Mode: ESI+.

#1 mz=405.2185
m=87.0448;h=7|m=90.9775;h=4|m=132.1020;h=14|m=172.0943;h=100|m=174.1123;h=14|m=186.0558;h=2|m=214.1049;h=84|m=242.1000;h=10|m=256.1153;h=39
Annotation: By mass alone: 132.1020 C6H14NO2+, 87.0448 C4H7O2+. Formula: undetermined. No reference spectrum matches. Observed at 0.8 min.

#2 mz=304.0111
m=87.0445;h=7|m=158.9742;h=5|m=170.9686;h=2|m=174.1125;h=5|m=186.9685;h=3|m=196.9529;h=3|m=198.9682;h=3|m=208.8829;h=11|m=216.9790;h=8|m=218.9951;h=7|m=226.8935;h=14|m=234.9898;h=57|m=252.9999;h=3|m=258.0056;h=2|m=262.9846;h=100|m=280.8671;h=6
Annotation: Likely inorganic or metal-containing ion. Observed at 0.8 min.

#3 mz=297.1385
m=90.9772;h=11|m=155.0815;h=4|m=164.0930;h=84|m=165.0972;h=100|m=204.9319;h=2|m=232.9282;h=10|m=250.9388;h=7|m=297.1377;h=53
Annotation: Precursor loses C5H8O4 to 165.0972. Formula: undetermined. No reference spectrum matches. Observed at 2.1 min.

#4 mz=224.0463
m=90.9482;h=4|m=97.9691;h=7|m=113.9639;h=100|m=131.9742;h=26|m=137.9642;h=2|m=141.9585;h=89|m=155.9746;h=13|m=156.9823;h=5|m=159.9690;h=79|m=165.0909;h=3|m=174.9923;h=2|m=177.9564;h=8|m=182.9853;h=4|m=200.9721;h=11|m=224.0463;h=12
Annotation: Probably not a sample metabolite as such: iron adduct ion, FeC8H17O2Na+. Observed at 2.3 min.

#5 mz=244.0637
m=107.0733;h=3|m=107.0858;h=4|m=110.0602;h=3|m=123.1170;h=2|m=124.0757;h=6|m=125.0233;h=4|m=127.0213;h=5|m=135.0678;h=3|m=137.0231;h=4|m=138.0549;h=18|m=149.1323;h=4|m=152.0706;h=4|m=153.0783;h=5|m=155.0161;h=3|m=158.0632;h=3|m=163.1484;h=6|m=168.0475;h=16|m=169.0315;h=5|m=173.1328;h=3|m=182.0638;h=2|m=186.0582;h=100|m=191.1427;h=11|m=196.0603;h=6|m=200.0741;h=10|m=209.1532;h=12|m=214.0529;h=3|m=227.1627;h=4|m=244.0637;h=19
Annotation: Precursor loses CO2 to 200.0741. Formula candidates: C10H14NO4S+ (77% of fragment height). Top candidate: [M+H]+ of C10H13NO4S. Under C10H14NO4S+: peaks explained: 200.0741 C9H14NO2S+, 196.0603 C9H10NO4+, 186.0582 C8H12NO2S+, 169.0315 C8H9O2S+, 168.0475 C8H10NOS+, 152.0706 C8H10NO2+, 138.0549 C7H8NO2+, 127.0213 C6H7OS+, 125.0233 C6H5O3+, 124.0757 C7H10NO+. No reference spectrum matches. Observed at 2.4 min.

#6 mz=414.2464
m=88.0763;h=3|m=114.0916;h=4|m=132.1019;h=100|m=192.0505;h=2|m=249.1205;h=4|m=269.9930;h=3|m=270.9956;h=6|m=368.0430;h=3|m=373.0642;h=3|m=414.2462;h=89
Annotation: By mass alone: 132.1019 C6H14NO2+. Formula candidates: C19H37NNaO7+ (67% of fragment height). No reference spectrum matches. Observed at 2.8 min.

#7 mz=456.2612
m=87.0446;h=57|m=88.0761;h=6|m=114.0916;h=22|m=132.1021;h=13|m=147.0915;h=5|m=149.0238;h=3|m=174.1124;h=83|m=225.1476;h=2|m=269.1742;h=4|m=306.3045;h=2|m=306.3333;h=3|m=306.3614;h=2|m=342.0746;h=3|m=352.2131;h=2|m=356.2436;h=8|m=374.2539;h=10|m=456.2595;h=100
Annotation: By mass alone: 147.0915 C9H11N2+, 132.1021 C6H14NO2+, 114.0916 C6H12NO+, 88.0761 C4H10NO+, 87.0446 C4H7O2+. Formula: undetermined. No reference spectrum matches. Observed at 3.2 min.

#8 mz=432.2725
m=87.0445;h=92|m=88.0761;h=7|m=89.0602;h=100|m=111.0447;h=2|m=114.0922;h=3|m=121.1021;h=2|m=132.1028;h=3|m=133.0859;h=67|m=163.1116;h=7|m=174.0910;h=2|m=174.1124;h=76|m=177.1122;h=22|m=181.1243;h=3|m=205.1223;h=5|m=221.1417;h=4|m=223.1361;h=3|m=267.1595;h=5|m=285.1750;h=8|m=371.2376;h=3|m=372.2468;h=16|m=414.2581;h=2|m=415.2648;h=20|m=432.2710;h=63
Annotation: Formula candidates: C25H38NO5+ (79% of fragment height); C18H43NO8P+ (79% of fragment height); C23H39NNaO5+ (79% of fragment height). Top candidate: [M+H]+ of C25H37NO5. Under C25H38NO5+: peaks explained: 267.1595 C15H23O4+, 205.1223 C13H17O2+, 174.1124 C8H16NO3+, 163.1116 C11H15O+, 88.0761 C4H10NO+, 87.0445 C4H7O2+. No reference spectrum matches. Observed at 3.3 min.

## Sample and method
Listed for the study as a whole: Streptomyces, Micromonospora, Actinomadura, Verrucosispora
Mass spectrometer: Q Exactive
Study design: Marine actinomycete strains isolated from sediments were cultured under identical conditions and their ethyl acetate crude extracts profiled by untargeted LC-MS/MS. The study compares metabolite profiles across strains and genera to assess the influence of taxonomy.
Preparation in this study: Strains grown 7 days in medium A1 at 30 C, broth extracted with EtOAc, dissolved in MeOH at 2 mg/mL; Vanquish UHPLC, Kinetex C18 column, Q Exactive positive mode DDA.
Time: 7 days
Extract: ethyl acetate
Medium: medium A1
Material: bacterial culture crude extract
Method: Q Exactive, C18, positive mode
Strain: PTE-006
Data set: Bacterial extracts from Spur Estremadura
